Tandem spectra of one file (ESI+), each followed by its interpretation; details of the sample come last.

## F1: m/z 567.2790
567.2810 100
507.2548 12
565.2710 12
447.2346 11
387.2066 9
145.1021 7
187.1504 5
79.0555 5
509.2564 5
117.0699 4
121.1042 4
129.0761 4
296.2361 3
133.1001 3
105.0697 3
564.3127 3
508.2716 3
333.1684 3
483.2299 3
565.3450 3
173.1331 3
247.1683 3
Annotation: Neutral losses: C2H4O2 to 507.2548. By mass alone: 173.1331 C13H17+, 145.1021 C11H13+, 117.0699 C9H9+, 105.0697 C8H9+. It comes off at 3.7 min.

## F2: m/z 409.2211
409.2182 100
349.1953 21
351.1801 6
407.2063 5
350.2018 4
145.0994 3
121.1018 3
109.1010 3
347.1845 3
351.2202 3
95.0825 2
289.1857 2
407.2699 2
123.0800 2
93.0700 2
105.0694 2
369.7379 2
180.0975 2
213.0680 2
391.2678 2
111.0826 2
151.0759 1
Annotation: Tentative composition C20H34NaO7+. A better scan would help confirm this. It comes off at 3.7 min.

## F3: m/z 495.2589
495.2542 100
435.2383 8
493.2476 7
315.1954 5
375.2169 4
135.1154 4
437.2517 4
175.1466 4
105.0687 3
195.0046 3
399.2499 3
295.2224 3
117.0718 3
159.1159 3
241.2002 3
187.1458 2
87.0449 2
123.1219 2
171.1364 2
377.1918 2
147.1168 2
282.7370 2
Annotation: Tentative composition C24H40NaO9+. A better scan would help confirm this. It comes off at 3.8 min.

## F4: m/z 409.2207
409.2203 100 C20H34NaO7+ (precursor)
349.1979 16 C18H30NaO5+ loss of C2H4O2
351.1744 3
95.0857 2 C7H11+
407.2052 2
189.1637 2 C14H21+
289.1728 2
291.1920 2 C16H28NaO3+ loss of C4H6O4
407.2679 2
347.1902 2
147.1164 1 C11H15+
93.0693 1 C7H9+
121.0993 1
129.0708 1 C10H9+
225.1881 1
208.1809 1
119.0672 1
289.1211 1
251.0477 1
133.1118 1
123.1128 1
291.1576 1
Annotation: Tentative composition C20H34NaO7+. A better scan would help confirm this. Confidence 0.80. It comes off at 3.7 min.

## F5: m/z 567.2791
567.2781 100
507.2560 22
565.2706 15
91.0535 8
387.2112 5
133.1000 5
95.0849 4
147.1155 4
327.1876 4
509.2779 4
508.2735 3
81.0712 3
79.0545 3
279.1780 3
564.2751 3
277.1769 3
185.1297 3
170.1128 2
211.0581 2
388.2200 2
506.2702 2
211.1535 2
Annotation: Tentative composition C27H44NaO11+. A better scan would help confirm this. It comes off at 3.8 min.

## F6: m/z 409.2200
409.2207 100 C20H34NaO7+ (precursor)
349.1981 18 C18H30NaO5+ loss of C2H4O2
289.1772 3 C16H26NaO3+ loss of C4H8O4
350.2105 3 C20H30O5+•
207.1740 2 C14H23O+
189.1622 2
407.2240 2
407.2570 1
81.0720 1
79.0563 1
131.0874 1
375.2135 1
351.2155 1
229.1597 1
291.1585 1 C17H23O4+ loss of C3H11NaO3
231.1728 1
179.1127 1
307.1216 1
135.1130 1
95.0865 1
203.9386 1
386.1408 1
Annotation: Tentative composition C20H34NaO7+. Confidence 0.81. It comes off at 3.8 min.

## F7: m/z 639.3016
639.2982 100 C30H48NaO13+ (precursor)
459.2379 12 C24H36NaO7+ loss of C6H12O6
399.2187 10
579.2740 9 C28H44NaO11+ loss of C2H4O2
339.1956 6 C22H27O3+
519.2508 6
637.3151 5
133.0997 5
105.0707 5 C8H9+
401.2296 4
107.0851 3 C8H11+
460.2453 3 C24H37NaO7+•
93.0716 3
145.1023 3
131.0841 3
239.1794 3 C18H23+
335.2235 3 C20H31O4+
183.1216 3
157.1025 3
520.2637 2
135.1191 2
147.1173 2 C11H15+
Annotation: Tentative composition C30H48NaO13+. A better scan would help confirm this. Confidence 0.77. It comes off at 3.7 min.

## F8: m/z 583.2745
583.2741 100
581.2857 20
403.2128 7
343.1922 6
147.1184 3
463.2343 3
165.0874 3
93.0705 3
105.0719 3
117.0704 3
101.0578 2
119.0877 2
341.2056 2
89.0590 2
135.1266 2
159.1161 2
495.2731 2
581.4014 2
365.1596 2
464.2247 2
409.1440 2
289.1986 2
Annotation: Tentative composition C27H44NaO12+. A better scan would help confirm this. It comes off at 3.7 min.

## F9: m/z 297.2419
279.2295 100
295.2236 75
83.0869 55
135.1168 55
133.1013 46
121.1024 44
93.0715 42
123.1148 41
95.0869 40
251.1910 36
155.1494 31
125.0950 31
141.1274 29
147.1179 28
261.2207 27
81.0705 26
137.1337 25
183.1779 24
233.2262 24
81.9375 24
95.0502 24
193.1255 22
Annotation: The ion is C18H33O3+. A better scan would help confirm this. It comes off at 3.7 min.

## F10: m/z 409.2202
409.2193 100 C20H34NaO7+ (precursor)
349.1988 16 C18H30NaO5+ loss of C2H4O2
95.0859 4 C7H11+
289.1769 3 C16H26NaO3+ loss of C4H8O4
123.1165 3 C9H15+
350.1996 3
189.1665 2
81.0719 2
407.2551 2
109.1009 2 C8H13+
119.0834 2
291.1539 1
351.1820 1
407.2039 1
107.0826 1
159.1196 1
171.1376 1 C10H19O2+
79.0550 1 C6H7+
229.1560 1 C14H22NaO+ loss of C6H12O6
234.9265 1
235.8803 1
352.2048 1
Annotation: Tentative composition C20H34NaO7+. Confidence 0.81. It comes off at 3.8 min.

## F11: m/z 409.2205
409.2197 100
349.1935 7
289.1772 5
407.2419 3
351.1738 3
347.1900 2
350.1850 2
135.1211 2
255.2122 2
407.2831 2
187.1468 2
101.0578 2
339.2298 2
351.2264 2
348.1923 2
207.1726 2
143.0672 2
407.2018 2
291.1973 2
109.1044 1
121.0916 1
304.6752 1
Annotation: Tentative composition C20H34NaO7+. A better scan would help confirm this. It comes off at 3.7 min.

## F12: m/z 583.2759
583.2751 100 C27H44NaO12+ (precursor)
581.2954 19
523.2474 13
463.2300 11
403.2090 11 C21H32NaO6+ loss of C6H12O6
521.2325 8 C25H38NaO10+ loss of C2H6O2
101.0603 7 C5H9O2+
343.1905 7
131.0835 7
461.2502 7
159.1189 6
107.0861 6 C8H11+
201.1693 6
145.1019 5 C11H13+
149.0991 5
479.2704 5
135.0816 5
121.1010 4 C9H13+
173.1331 4 C13H17+
285.2215 4 C20H29O+
401.2317 4
105.0700 4 C8H9+
Annotation: Tentative composition C27H44NaO12+. A better scan would help confirm this. Confidence 0.66. It comes off at 3.7 min.

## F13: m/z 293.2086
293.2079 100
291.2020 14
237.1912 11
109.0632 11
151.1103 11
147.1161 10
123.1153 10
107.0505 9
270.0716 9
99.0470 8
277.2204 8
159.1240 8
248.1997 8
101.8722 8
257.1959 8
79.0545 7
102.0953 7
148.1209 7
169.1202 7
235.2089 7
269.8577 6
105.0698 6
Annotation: Tentative composition C16H30NaO3+. Another ion of the same compound would help confirm this. It comes off at 3.7 min.

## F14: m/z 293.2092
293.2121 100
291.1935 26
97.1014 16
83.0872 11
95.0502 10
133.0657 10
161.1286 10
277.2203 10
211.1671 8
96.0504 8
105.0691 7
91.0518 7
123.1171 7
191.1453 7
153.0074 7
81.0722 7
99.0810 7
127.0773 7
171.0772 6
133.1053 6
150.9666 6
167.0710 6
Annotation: Tentative composition C18H29O3+. A better scan would help confirm this. It comes off at 3.7 min.

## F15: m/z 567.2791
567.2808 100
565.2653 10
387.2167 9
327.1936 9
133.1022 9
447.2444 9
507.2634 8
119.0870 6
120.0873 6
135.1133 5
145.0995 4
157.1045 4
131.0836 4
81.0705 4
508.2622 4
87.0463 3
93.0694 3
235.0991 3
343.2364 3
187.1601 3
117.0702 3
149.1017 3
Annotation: Tentative composition C27H44NaO11+. A better scan would help confirm this. It comes off at 3.7 min.

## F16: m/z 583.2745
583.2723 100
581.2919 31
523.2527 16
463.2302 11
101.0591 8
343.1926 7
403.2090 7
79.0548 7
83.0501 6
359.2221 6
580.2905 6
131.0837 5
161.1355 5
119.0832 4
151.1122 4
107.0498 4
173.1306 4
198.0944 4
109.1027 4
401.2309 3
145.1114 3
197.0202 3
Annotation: Tentative composition C29H43O12+. It comes off at 3.7 min.

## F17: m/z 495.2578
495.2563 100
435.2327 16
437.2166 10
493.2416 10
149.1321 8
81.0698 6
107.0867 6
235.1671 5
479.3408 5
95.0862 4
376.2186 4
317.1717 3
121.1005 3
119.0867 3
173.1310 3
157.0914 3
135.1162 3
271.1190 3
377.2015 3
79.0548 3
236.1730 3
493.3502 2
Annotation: Tentative composition C24H40NaO9+. A better scan would help confirm this. It comes off at 3.7 min.

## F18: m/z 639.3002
639.3012 100 C30H48NaO13+ (precursor)
579.2878 8
399.2149 7 C22H32NaO5+
519.2620 5
459.2383 4
580.2819 4 C28H45NaO11+•
145.1024 3
131.0900 3
213.1637 3 C16H21+
637.3306 3
581.2819 2
147.1172 2 C11H15+
637.2746 2
257.1866 2 C16H26NaO+
133.1013 2 C10H13+
169.1014 2 C13H13+
279.1732 2
173.1336 2
221.1388 2 C10H21O5+
323.1769 2
119.0861 2 C9H11+
107.0866 2
Annotation: Tentative composition C30H48NaO13+. A better scan would help confirm this. Confidence 0.77. It comes off at 3.7 min.

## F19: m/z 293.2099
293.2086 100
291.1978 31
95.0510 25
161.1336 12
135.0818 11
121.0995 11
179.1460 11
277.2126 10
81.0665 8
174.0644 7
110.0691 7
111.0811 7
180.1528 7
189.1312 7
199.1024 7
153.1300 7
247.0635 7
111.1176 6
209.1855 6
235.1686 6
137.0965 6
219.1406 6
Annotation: By mass alone: 137.0965 C9H13O+, 111.1176 C8H15+, 111.0811 C7H11O+. It comes off at 3.7 min.

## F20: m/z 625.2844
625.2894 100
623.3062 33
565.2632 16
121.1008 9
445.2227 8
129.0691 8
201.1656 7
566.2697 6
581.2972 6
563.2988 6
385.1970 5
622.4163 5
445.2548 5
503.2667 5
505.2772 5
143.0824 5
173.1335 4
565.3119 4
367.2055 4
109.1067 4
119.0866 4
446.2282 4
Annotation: Neutral losses: C2H4O2 to 565.2632, C6H12O6 to 445.2227. By mass alone: 129.0691 C10H9+, 121.1008 C9H13+. It comes off at 3.7 min.

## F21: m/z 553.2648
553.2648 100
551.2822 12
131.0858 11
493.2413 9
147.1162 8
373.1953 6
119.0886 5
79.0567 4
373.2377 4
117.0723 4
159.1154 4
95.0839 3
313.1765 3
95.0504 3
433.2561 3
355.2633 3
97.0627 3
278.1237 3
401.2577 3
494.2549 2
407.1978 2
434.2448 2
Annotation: Tentative composition C26H42NaO11+. A better scan would help confirm this. It comes off at 3.7 min.

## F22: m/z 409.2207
409.2203 100 C20H34NaO7+ (precursor)
349.1992 18 C18H30NaO5+ loss of C2H4O2
351.2092 4
95.0860 4 C7H11+
289.1780 3
350.2017 3
351.1842 2
107.0865 2 C8H11+
189.1653 2
407.2280 2
119.0871 2
147.1178 2 C11H15+
407.2050 2
175.1441 1
81.0721 1
349.1413 1
290.1840 1
291.1632 1
287.1562 1
373.2849 1
229.1504 1
341.8047 1
Annotation: Tentative composition C20H34NaO7+. A better scan would help confirm this. Confidence 0.80. It comes off at 3.7 min.

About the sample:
Acquired on: maXis
Method: RP C18 LC-MS/MS positive, maXis qTOF
Run type: blank
Data set: AMG 500 antibiotics 09222016
Accession: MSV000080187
